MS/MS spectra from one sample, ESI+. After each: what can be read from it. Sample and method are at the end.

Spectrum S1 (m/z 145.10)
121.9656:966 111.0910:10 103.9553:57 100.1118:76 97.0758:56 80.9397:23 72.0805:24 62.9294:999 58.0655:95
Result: Formula: undetermined. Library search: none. RT 819 s.

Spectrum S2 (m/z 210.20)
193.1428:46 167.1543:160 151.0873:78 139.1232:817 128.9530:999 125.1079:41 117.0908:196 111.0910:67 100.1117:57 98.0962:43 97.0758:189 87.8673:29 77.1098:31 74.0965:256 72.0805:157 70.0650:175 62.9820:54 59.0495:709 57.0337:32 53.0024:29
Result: Formula: undetermined. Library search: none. RT 820 s.

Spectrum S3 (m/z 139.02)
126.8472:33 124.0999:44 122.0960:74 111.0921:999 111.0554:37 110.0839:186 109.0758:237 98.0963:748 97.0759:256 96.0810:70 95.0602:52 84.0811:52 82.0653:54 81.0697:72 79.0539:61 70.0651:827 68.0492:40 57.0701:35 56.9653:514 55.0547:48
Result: Low-mass fragments fit 79.0539 C6H7+. Formula: undetermined. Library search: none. RT 820 s.

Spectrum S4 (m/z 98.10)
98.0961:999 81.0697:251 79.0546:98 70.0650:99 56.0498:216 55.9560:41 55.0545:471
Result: Formula: undetermined. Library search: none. RT 818 s.

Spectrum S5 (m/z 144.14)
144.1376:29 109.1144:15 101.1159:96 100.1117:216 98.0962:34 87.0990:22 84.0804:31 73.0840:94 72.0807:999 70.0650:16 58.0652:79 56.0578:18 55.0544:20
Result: Low-mass fragments fit 72.0807 C4H10N+, 58.0652 C3H8N+. Formula: undetermined. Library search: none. RT 816 s.

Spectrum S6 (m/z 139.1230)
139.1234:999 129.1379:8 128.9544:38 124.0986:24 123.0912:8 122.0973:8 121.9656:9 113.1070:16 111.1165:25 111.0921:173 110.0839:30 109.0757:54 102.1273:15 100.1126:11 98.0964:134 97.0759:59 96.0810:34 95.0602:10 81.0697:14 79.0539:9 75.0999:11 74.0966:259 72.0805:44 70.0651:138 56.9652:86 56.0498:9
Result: Possibly a dimer of the ion at 70.0651. Low-mass fragments fit 113.1070 C6H13N2+, 111.1165 C8H15+, 109.0757 C6H9N2+, 98.0964 C6H12N+, 97.0759 C5H9N2+, 96.0810 C6H10N+, 81.0697 C6H9+, 72.0805 C4H10N+, 70.0651 C4H8N+. Possible markers: 70.0651 (proline immonium). Formula: undetermined. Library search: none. RT 821 s.

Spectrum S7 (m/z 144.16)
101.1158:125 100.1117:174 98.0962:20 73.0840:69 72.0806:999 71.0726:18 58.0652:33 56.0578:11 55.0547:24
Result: Low-mass fragments fit 100.1117 C6H14N+, 72.0806 C4H10N+. Formula: undetermined. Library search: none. RT 817 s.

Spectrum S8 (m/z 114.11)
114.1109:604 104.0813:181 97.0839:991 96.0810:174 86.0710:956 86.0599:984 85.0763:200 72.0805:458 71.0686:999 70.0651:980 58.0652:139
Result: Formula: undetermined. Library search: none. RT 818 s.

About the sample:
Organism or sample type: Homo sapiens
Acquired on: Q Exactive
Material: urine
Extract: chloroform/methanol/water (1:3:1)
Method: pHILIC, Q Exactive, positive mode MS/MS
Clinical group: resistant hypertension patients
Smoking: ExSmoker
Title: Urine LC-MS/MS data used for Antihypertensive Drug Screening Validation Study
